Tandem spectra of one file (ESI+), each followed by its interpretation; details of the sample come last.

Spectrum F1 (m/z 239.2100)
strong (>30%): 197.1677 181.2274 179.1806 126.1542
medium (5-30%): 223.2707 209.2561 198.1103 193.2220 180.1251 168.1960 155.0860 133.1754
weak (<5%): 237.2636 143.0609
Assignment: The ion is C14H27N2O+. This scan alone may not settle the call. Some main peaks are unassigned, so the spectrum may be mixed. Observed at 77.1 min.

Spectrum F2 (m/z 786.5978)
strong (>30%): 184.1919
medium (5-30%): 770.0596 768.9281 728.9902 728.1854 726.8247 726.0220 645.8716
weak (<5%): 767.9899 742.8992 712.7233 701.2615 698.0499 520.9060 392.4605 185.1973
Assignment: Best ion formula, uncertain: C44H85NO8P+. Some main peaks are unassigned, so the spectrum may be mixed. Observed at 77.5 min.

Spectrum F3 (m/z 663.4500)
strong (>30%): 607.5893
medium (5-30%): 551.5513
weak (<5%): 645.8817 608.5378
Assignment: The ion is C42H64O4P+. This scan alone may not settle the call. Some main peaks are unassigned, so the spectrum may be mixed. Observed at 77.1 min.

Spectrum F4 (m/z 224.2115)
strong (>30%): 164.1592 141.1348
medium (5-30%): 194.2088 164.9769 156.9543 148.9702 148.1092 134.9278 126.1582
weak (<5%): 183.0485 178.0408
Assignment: The ion is C13H26N3+. This scan alone may not settle the call. Some main peaks are unassigned, so the spectrum may be mixed. Observed at 77.3 min.

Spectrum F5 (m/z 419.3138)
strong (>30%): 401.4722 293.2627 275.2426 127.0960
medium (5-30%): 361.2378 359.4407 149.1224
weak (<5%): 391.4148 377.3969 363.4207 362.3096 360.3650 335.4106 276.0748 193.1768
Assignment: Best ion formula, uncertain: C26H43O4+. This scan alone may not settle the call. Some main peaks are unassigned, so the spectrum may be mixed. Observed at 77.1 min.

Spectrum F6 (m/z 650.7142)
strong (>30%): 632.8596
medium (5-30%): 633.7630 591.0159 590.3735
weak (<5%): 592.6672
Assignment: Reads as inorganic or metal-containing ion. (p = 0.65). Observed at 77.3 min.

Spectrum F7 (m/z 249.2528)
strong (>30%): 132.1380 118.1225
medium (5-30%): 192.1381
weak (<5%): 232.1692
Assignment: By mass alone: 132.1380 C7H18NO+, 118.1225 C6H16NO+. Formula: undetermined. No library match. Observed at 77.2 min.

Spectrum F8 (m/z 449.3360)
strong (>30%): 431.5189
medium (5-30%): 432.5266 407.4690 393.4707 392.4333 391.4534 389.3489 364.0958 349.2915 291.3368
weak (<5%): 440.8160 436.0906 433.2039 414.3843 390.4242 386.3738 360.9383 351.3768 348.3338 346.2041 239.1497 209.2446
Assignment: Best ion formula, uncertain: C26H45N2O4+. This scan alone may not settle the call. Observed at 77.4 min.

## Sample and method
Species: Homo sapiens
Acquired on: LTQ Orbitrap Velos
Study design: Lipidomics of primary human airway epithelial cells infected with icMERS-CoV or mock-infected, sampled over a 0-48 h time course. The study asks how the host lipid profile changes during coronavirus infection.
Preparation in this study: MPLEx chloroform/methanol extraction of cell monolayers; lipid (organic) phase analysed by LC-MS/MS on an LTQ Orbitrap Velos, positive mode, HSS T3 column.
Sample: treatment: mock infection; method: lipidomics LC-MS/MS positive mode, HSS T3 column, LTQ Orbitrap Velos; material: primary human airway epithelial cells; time: 12 h
Project: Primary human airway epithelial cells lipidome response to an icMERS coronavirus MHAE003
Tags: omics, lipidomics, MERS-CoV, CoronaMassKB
